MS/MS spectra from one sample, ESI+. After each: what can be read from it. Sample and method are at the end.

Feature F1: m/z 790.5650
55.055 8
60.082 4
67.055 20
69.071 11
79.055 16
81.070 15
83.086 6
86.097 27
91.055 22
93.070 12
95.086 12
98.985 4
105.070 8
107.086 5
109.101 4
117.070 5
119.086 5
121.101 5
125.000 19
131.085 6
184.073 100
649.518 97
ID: Low-mass fragments fit 131.085 C10H11+, 121.101 C9H13+, 119.086 C9H11+, 117.070 C9H9+, 107.086 C8H11+, 105.070 C8H9+, 95.086 C7H11+, 93.070 C7H9+, 91.055 C7H7+, 86.097 C5H12N+, 83.086 C6H11+, 81.070 C6H9+, 79.055 C6H7+, 69.071 C5H9+, 67.055 C5H7+, 55.055 C4H7+. No formula scored well. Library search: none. The spectrum may be mixed. tR 7.0 min. Energy setting: 40.

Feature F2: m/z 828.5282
67.055 14 C5H7+
69.070 4 C5H9+
71.074 19
71.086 8 C5H11+
79.055 14 C6H7+
81.070 11 C6H9+
83.086 4
86.097 91 C5H12N+
91.055 19 C7H7+
93.070 9 C7H9+
95.086 12 C7H11+
105.070 8 C8H9+
117.070 7 C9H9+
119.086 5 C9H11+
125.000 5
129.070 5 C10H9+
131.085 7 C10H11+
146.982 67
184.073 11 C9H12O4+•
623.502 6
645.485 100
769.477 72
ID: Probably PC O-38:7, C46H80NO7P, as [M+K]+. Another ion of the same compound would help confirm this. Confidence 0.84. The spectrum may be mixed. tR 6.5 min. Energy setting: 40.

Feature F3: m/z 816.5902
60.082 7 C3H10N+
67.055 8 C5H7+
71.074 3
79.055 7 C6H7+
81.070 7 C6H9+
86.097 30 C5H12N+
91.055 9 C7H7+
93.070 6 C7H9+
95.086 4
98.985 4 H4O4P+
104.107 3
105.070 4 C8H9+
107.086 3
119.085 2
121.101 2
125.000 22 C2H6O4P+
131.085 2
184.073 100 C5H15NO4P+
675.535 23
816.583 3
ID: Best ion formula, uncertain: C48H83NO7P+. Class: Glycerophospholipids. Confidence 0.87. The spectrum may be mixed. tR 6.6 min. Energy setting: 40.

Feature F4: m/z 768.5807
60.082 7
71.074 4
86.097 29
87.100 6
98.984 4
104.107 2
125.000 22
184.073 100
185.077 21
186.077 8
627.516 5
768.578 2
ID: Best ion formula, uncertain: C44H81NO7P+. What was isolated is the M+2 isotope of that ion. Confidence 0.60. tR 6.7 min. Energy setting: 40.

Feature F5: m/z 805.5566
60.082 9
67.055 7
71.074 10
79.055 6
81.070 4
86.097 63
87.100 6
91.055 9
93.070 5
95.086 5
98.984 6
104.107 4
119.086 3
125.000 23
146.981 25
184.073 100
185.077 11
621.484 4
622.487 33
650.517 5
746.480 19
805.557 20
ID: Probably PC 38:7, C46H78NO8P, as [M+H]+. What was isolated is the M+1 isotope of that ion. Confidence 0.88. tR 6.9 min. Energy setting: 40.

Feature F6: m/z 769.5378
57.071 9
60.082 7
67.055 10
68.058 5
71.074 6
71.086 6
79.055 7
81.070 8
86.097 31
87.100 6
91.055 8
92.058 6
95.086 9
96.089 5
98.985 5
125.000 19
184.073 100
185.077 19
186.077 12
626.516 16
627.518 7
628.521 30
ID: Precursor loses C2H8NO4P to 628.521. Low-mass fragments fit 95.086 C7H11+, 91.055 C7H7+, 86.097 C5H12N+, 81.070 C6H9+, 79.055 C6H7+, 71.086 C5H11+, 67.055 C5H7+, 60.082 C3H10N+, 57.071 C4H9+. No formula scored well. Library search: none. tR 6.8 min. Energy setting: 40.

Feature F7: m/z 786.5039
60.082 10 C3H10N+
71.074 6
86.097 41 C5H12N+
87.100 15
98.985 6
100.989 2
104.108 3
120.966 5
125.000 29
126.003 4
127.004 9
164.008 5 C2H8NNaO4P+
184.073 100
185.077 42
186.077 40 C8H12NO4+
187.081 9
645.483 5
743.456 3
ID: Best ion formula, uncertain: C43H74NNaO8P+. A better scan would help confirm this. Confidence 0.78. The spectrum may be mixed. tR 6.8 min. Energy setting: 40.

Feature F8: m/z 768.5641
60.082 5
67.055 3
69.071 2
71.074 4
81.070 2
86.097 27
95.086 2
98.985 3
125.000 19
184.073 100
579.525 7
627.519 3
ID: Low-mass fragments fit 86.097 C5H12N+, 60.082 C3H10N+. No formula scored well. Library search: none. The spectrum may be mixed. tR 7.0 min. Energy setting: 40.

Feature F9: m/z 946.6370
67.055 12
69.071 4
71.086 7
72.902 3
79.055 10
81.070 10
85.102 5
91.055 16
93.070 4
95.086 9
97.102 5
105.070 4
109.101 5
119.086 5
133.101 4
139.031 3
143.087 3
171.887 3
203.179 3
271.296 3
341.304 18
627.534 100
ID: Low-mass fragments fit 95.086 C7H11+, 91.055 C7H7+, 85.102 C6H13+, 81.070 C6H9+, 79.055 C6H7+, 71.086 C5H11+, 67.055 C5H7+. No formula scored well. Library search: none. tR 6.8 min. Energy setting: 40.

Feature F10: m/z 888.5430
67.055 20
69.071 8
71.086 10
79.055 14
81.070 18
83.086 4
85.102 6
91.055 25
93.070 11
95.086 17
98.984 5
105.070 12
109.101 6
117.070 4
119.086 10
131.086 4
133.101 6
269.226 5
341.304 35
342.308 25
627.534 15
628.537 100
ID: Low-mass fragments fit 133.101 C10H13+, 119.086 C9H11+, 109.101 C8H13+, 105.070 C8H9+, 95.086 C7H11+, 93.070 C7H9+, 91.055 C7H7+, 85.102 C6H13+, 81.070 C6H9+, 79.055 C6H7+, 71.086 C5H11+, 69.071 C5H9+, 67.055 C5H7+. No formula scored well. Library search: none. The spectrum may be mixed. tR 6.8 min. Energy setting: 40.

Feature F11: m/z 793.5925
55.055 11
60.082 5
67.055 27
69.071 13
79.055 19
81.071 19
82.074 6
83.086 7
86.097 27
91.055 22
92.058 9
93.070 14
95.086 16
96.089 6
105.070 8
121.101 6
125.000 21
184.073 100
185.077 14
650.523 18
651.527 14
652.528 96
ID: Probably PC O-38:6, C46H82NO7P, as [M+H]+. What was isolated is the M+1 isotope of that ion. Confidence 0.81. The spectrum may be mixed. tR 6.9 min. Energy setting: 40.

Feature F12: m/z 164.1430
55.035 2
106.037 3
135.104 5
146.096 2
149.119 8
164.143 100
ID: C11H18N+; most likely C11H17N as [M+H]+. No structure assigned. tR 6.9 min. Energy setting: 40.

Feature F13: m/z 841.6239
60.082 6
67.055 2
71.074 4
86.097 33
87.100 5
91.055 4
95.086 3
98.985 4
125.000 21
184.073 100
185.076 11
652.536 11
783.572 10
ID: Low-mass fragments fit 86.097 C5H12N+, 60.082 C3H10N+. No formula scored well. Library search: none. tR 6.8 min. Energy setting: 40.

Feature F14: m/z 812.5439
60.082 8 C3H10N+
67.055 2
71.074 6
79.055 2
81.070 2
86.097 41 C5H12N+
87.100 14
91.055 3
95.086 2
98.984 6 H4O4P+
120.966 3
125.000 25 C2H6O4P+
126.003 4
127.004 9 C5H3O4+
164.008 4
184.073 100 C5H15NO4P+
185.077 41
186.077 40 C8H12NO4+
187.081 9
341.304 3
627.535 6 C41H71O4+
671.499 4
ID: Composition C44H79NO10P+; not identified further. Class: Glycerophospholipids. A better scan would help confirm this. Confidence 0.95. The spectrum may be mixed. tR 7.0 min. Energy setting: 40.

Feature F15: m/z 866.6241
60.082 6 C3H10N+
71.074 4
86.097 28 C5H12N+
98.985 4
102.128 6 C6H16N+
104.107 2
125.000 22 C2H6O4P+
184.073 100 C5H15NO4P+
624.503 2
808.580 4
866.622 2 C49H89NO9P+ (precursor)
ID: Best ion formula, uncertain: C49H89NO9P+. tR 6.9 min. Energy setting: 40.

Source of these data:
Sample origin: Mus musculus
MS platform: Thermo Q Exactive Plus Orbitrap
Material: heart
Treatment: sham surgery (control)
Time: 3 days post-surgery
Genotype: Fgf21 floxed control (wild type)
Method: positive ion mode, reversed phase C18
Sample metadata: timepoint: 3 Days
Study: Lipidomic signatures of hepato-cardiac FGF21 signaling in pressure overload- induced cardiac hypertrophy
